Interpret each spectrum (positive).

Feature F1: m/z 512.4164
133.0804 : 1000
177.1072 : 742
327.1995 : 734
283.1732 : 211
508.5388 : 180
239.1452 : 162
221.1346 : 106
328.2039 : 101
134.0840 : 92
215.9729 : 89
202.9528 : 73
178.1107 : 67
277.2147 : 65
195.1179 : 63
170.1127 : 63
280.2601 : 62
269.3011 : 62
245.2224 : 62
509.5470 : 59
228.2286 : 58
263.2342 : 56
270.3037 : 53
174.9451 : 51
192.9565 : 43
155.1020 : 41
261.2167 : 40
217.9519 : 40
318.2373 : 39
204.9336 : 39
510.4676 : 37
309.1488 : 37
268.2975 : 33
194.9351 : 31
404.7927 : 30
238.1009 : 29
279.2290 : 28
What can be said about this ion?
Best ion formula, uncertain: C26H58NO8+. A better scan would help confirm this. Much of the strong signal is not assigned to this ion. RT = 611 s

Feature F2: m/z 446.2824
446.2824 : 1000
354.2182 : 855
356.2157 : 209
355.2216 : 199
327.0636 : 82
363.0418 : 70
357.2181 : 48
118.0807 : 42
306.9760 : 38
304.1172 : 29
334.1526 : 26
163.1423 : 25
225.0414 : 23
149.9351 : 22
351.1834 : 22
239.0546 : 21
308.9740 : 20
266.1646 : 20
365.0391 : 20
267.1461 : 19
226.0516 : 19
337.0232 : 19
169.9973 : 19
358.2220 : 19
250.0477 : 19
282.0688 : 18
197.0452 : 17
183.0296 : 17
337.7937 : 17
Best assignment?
Best ion formula, uncertain: C27H41ClNO2+. RT = 508 s

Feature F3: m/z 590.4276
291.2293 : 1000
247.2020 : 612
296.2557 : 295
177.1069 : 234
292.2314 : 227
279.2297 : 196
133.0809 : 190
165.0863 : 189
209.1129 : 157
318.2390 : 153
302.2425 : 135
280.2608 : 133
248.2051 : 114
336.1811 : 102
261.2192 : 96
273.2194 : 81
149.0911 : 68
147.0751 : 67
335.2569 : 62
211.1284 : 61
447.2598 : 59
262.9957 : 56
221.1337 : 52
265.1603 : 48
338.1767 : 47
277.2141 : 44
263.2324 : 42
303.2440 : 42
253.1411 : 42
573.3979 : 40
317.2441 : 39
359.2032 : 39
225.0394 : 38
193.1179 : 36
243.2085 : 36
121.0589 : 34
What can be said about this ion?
Composition C31H60NO9+; not identified further. A better scan would help confirm this. RT = 602 s

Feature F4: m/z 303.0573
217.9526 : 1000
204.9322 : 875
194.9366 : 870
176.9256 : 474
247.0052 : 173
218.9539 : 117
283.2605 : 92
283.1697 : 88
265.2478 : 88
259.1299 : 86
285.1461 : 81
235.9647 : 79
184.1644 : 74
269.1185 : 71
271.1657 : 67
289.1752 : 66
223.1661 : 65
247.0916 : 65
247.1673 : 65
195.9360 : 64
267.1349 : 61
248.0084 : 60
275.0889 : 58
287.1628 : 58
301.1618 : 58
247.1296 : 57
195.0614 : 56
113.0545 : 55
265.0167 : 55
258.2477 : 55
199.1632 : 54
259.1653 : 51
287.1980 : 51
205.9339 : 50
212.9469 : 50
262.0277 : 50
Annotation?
Reads as inorganic or metal-containing ion. (p = 0.80). RT = 397 s

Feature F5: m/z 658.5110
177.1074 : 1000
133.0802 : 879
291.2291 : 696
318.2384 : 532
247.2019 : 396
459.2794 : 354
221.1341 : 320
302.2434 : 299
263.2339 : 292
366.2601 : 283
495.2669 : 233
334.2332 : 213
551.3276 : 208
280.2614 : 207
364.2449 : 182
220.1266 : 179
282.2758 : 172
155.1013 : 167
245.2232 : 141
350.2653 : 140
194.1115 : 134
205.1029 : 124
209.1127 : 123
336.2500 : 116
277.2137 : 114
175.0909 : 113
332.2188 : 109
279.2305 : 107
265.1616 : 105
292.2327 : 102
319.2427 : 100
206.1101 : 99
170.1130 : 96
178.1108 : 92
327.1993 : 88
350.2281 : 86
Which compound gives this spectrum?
Best ion formula, uncertain: C33H72NO11+. This spectrum alone may not be enough to confirm it. Much of the strong signal is not assigned to this ion. RT = 636 s

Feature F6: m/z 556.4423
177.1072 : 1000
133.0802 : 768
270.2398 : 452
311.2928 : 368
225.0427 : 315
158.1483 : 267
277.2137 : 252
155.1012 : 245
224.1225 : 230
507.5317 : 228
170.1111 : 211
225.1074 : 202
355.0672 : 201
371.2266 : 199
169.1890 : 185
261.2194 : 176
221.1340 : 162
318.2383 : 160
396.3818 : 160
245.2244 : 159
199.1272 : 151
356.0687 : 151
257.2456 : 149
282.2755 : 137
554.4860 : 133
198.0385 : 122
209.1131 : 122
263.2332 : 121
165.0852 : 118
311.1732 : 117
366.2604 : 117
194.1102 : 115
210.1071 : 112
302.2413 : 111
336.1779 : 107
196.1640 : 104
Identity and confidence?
Best ion formula, uncertain: C28H62NO9+. A better scan would help confirm this. Much of the strong signal is not assigned to this ion. RT = 623 s

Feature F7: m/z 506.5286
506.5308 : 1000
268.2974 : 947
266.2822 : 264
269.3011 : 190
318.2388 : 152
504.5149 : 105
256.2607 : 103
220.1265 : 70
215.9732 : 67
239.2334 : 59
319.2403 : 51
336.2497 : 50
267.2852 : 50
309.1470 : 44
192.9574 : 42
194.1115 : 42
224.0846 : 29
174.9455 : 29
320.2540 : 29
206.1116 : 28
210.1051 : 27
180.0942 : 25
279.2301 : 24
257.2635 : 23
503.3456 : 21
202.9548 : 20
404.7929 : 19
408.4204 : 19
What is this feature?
Best ion formula, uncertain: C34H68NO+. RT = 575 s

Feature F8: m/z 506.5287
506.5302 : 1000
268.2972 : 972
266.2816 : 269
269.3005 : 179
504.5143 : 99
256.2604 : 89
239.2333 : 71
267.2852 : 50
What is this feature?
Best ion formula, uncertain: C34H68NO+. RT = 653 s

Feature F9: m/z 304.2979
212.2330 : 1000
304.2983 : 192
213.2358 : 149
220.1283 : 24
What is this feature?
Best ion formula, uncertain: C21H38N+. A better scan would help confirm this. Much of the strong signal is not assigned to this ion. RT = 493 s

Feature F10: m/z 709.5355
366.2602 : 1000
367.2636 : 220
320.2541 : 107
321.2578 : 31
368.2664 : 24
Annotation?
Best ion formula, uncertain: C38H74N2NaO8+. (p = 0.54). RT = 528 s

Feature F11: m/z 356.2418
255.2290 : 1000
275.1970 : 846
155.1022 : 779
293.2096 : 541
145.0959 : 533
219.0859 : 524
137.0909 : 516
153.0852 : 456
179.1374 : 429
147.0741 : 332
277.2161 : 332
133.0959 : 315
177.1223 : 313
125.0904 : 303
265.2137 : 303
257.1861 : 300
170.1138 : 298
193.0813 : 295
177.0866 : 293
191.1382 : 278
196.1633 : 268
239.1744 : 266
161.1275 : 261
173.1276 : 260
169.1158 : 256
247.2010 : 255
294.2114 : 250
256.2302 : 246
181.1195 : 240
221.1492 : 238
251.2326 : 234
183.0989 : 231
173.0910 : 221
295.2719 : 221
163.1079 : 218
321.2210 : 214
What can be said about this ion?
Best ion formula, uncertain: C19H34NO5+. Much of the strong signal is not assigned to this ion. RT = 477 s

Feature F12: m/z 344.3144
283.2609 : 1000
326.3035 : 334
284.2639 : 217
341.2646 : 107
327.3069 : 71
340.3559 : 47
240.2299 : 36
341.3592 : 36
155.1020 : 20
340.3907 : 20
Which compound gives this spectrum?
Composition C20H42NO3+; not identified further. RT = 628 s

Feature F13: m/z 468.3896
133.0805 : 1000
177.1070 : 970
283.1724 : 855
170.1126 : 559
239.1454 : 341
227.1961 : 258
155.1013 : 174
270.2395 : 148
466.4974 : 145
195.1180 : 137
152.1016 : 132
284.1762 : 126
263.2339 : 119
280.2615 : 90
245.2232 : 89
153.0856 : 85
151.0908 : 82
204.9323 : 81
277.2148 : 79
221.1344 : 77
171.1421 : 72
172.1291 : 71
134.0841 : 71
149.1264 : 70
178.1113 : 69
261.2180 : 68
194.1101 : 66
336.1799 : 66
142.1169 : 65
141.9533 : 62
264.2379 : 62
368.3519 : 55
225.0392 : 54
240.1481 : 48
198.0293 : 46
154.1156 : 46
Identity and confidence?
Best ion formula, uncertain: C24H54NO7+. A better scan would help confirm this. Much of the strong signal is not assigned to this ion. RT = 615 s

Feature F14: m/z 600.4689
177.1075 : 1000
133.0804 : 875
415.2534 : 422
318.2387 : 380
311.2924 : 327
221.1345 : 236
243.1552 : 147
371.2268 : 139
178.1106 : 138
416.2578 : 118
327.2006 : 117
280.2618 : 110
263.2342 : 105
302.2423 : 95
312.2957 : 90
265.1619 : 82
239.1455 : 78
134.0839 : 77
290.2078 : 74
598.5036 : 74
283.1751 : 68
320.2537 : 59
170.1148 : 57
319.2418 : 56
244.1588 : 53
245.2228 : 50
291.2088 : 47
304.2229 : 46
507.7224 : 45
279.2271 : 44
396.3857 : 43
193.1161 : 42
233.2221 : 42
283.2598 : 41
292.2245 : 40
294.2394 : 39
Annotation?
Best ion formula, uncertain: C30H66NO10+. Much of the strong signal is not assigned to this ion. RT = 608 s

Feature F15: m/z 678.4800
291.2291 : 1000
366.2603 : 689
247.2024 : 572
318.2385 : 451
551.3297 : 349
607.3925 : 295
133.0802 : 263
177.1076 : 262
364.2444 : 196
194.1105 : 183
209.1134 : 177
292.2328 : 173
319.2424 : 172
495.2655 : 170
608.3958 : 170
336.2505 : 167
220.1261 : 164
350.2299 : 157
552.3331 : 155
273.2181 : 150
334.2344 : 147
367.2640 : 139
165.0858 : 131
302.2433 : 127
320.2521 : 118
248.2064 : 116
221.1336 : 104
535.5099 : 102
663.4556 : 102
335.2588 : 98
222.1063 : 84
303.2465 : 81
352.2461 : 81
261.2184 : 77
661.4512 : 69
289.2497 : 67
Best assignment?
Best ion formula, uncertain: C35H68NO11+. RT = 596 s

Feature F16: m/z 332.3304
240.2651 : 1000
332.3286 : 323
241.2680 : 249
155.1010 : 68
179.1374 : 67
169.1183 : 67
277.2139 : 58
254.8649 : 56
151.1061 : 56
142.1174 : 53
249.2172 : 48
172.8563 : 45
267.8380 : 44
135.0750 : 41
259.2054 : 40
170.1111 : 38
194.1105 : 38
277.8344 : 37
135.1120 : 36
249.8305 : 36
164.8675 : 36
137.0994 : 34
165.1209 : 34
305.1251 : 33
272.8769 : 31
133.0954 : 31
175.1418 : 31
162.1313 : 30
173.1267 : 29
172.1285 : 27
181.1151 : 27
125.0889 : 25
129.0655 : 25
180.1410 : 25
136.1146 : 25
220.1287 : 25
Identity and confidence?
Best ion formula, uncertain: C23H42N+. Much of the strong signal is not assigned to this ion. RT = 534 s

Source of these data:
Species: Aspergillus fumigatus
MS platform: impact II
Sample: medium: AF6; strain: CBS144.89
Title: Aspergillus fumigatus CBS144.89 in different media
Keywords: Aspergillus fumigatus, Aspergillus, Aspergillus nidulans FGSC A4
